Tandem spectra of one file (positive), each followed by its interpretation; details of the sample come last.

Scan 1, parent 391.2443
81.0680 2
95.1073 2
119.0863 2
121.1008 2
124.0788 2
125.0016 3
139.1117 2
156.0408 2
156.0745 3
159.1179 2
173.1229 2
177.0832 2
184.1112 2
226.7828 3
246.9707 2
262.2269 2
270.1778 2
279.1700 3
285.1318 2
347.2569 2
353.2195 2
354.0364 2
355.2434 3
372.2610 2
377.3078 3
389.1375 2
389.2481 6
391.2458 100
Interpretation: Ion formula probably C21H36NaO5+. Elutes at 403 s.

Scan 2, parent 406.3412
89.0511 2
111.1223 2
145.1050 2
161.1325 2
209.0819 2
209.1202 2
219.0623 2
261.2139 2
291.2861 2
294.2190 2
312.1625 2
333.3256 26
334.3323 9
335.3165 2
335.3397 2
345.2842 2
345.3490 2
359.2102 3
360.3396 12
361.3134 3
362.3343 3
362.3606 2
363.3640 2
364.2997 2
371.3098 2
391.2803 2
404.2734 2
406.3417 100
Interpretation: Likely formula C24H43N3O2 ([M+H]+, ion C24H44N3O2+). Class: Carboxylic acids and derivatives. This scan alone may not settle the call. Elutes at 399 s.
Assigned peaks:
161.1325: C12H17+
333.3256: C22H41N2+ loss of C2H3NO2
335.3397: C22H43N2+ loss of C2HNO2
406.3417: precursor

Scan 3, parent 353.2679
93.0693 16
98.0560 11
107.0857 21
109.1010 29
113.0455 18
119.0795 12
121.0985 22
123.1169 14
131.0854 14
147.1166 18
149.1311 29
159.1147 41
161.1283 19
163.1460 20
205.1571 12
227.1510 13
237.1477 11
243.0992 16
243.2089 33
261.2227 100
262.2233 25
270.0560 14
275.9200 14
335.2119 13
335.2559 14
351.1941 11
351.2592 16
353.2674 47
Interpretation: The ion is C21H37O4+. Elutes at 394 s.

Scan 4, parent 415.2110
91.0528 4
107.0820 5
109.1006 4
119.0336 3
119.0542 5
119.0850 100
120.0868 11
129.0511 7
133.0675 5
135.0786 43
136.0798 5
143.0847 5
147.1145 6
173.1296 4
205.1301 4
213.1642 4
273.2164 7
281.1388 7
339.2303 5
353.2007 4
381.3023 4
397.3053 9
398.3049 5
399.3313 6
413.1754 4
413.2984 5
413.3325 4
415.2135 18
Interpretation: Likely formula C24H30O6 ([M+H]+, ion C24H31O6+). Elutes at 400 s.
Assigned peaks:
119.0850: C9H11+
143.0847: C11H11+
415.2135: precursor

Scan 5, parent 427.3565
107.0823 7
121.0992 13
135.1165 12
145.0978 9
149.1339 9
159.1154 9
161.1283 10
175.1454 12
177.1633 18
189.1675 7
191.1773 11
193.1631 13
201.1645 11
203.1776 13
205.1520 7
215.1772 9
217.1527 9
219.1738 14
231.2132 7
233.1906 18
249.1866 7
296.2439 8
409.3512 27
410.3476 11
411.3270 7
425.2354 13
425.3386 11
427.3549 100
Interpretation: The ion is C29H47O2+. Elutes at 406 s.

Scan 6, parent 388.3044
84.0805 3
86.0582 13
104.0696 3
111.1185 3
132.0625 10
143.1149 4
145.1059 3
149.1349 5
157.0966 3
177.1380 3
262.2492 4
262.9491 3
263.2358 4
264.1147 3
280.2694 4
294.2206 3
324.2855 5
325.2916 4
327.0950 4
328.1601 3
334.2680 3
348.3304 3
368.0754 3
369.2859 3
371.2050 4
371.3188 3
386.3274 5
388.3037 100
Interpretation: Ion formula probably C21H42NO5+. This scan alone may not settle the call. Elutes at 375 s.

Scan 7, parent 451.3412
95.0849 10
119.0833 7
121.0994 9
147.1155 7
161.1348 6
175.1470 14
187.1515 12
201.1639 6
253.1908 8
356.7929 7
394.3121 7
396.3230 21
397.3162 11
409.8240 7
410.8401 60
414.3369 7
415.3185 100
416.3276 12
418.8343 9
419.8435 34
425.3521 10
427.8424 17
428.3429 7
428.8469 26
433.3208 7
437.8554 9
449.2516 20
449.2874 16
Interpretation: Ion formula probably C27H47O5+. Some main peaks are unassigned, so the spectrum may be mixed. Elutes at 380 s.

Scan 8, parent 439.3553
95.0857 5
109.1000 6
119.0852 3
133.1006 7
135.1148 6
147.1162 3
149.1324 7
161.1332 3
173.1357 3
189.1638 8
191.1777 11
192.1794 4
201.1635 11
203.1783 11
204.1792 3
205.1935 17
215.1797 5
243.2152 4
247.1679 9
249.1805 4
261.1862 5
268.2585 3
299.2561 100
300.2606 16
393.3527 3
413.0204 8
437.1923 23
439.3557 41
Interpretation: The ion is C30H47O2+. Some main peaks are unassigned, so the spectrum may be mixed. Elutes at 391 s.

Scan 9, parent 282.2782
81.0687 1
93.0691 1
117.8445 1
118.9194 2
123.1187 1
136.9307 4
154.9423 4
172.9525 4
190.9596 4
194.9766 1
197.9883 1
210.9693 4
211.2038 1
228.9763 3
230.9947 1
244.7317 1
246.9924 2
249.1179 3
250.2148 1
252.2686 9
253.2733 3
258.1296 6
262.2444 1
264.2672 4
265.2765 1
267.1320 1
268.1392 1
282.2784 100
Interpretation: Ion formula probably C18H36NO+. Elutes at 395 s.

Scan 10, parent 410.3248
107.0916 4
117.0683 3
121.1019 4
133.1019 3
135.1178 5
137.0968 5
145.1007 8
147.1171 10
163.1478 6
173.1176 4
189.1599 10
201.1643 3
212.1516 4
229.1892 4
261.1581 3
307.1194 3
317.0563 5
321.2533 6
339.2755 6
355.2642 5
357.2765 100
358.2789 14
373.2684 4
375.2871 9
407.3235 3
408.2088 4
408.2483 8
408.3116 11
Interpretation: Tentatively ChenoDeoxyCholic acid, CC(CCC(=O)O)C1CCC2C3C(O)CC4CC(O)CCC4(C)C3CCC12C or a related isomer (C24H40O4, [M+NH4]+). Class: Steroids and steroid derivatives. Elutes at 387 s.
Ranked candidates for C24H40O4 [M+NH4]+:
Hyodeoxycholic acid, CC(CCC(=O)O)C1CCC2C3CC(O)C4CC(O)CCC4(C)C3CCC12C 0.10
ChenoDeoxyCholic acid, CC(CCC(=O)O)C1CCC2C3C(O)CC4CC(O)CCC4(C)C3CCC12C 0.10
Deoxycholic acid, CC(CCC(=O)O)C1CCC2C3CCC4CC(O)CCC4(C)C3CC(O)C12C 0.06
other 0.74
Assigned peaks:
145.1007: C11H13+
147.1171: C11H15+
163.1478: C12H19+
357.2765: C24H37O2+ loss of 2 H2O + NH3
375.2871: C24H39O3+ loss of H2O + NH3

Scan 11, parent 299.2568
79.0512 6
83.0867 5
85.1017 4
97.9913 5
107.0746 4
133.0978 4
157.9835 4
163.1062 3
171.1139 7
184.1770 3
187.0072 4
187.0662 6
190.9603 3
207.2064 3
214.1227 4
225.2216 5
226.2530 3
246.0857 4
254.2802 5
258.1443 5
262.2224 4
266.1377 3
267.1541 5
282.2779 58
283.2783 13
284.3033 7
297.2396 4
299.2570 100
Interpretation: Ion formula probably C18H35O3+. This scan alone may not settle the call. Elutes at 404 s.

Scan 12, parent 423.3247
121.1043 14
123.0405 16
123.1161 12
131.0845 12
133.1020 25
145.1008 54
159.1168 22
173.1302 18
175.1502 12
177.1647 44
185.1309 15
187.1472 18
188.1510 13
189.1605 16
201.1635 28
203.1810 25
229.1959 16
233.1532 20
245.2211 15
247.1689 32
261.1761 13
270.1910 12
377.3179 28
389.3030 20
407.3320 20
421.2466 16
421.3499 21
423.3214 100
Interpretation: The ion is C29H43O2+. Elutes at 402 s.

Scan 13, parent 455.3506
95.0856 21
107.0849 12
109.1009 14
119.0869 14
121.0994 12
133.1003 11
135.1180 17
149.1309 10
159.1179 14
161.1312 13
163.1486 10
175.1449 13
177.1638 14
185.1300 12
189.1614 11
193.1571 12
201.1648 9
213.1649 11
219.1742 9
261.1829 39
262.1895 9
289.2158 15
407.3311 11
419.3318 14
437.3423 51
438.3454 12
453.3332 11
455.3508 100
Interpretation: Likely formula C30H46O3 ([M+H]+, ion C30H47O3+). Elutes at 404 s.

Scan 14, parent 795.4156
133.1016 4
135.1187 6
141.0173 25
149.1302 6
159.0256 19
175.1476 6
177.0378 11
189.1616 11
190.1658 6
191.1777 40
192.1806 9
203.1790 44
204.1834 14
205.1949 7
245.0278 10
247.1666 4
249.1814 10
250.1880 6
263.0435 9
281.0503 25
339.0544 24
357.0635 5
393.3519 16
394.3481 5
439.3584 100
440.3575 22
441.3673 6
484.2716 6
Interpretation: Ion formula probably C41H63O15+. Another ion of the same compound would help confirm this. Elutes at 391 s.

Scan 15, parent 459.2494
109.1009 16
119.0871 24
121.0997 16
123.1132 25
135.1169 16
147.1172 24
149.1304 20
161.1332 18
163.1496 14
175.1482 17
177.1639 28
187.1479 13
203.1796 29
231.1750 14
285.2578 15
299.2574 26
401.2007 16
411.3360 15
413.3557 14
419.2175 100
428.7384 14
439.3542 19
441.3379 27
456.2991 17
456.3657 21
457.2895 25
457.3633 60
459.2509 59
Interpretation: Ion formula probably C23H40O7P+. Elutes at 399 s.

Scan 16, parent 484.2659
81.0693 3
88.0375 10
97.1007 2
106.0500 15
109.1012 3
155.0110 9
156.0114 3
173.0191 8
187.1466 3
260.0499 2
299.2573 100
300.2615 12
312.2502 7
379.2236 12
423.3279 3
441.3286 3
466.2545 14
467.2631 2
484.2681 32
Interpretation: Tentatively the lipid LPS 15:0 (C21H42NO9P, [M+H]+). Elutes at 389 s.
Assigned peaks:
106.0500: C3H8NO3+
173.0191: C3H10O6P+
299.2573: C18H35O3+
379.2236: C18H36O6P+
466.2545: C21H41NO8P+ loss of H2O
484.2681: precursor

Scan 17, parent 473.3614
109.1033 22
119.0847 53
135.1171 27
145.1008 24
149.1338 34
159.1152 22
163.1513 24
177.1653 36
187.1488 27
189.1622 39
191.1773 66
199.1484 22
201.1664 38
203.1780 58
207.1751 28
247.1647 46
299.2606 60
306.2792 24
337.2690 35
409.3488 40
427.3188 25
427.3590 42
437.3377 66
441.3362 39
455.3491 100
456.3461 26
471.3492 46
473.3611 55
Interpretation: The ion is C30H49O4+. Elutes at 401 s.

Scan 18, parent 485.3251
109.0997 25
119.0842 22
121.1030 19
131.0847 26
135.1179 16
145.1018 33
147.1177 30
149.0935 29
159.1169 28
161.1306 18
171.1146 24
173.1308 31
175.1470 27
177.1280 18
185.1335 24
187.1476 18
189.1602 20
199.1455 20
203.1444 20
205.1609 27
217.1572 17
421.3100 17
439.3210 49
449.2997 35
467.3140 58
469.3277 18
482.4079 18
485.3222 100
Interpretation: The ion is C30H45O5+. Elutes at 374 s.

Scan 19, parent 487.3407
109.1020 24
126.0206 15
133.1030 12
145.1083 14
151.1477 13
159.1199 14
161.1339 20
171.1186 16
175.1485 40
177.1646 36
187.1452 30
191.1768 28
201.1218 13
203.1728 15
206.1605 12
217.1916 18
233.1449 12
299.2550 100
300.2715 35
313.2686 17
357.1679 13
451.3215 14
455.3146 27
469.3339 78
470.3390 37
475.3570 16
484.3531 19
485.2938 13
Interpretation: The ion is C30H47O5+. Some main peaks are unassigned, so the spectrum may be mixed. Elutes at 381 s.

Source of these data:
Organism: Mus musculus
MS platform: maXis
Preparation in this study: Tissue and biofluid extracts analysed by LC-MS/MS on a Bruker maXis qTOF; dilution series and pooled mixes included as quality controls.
Sample metadata: treatment: poly I:C, no Streptococcus; material: feces
Title: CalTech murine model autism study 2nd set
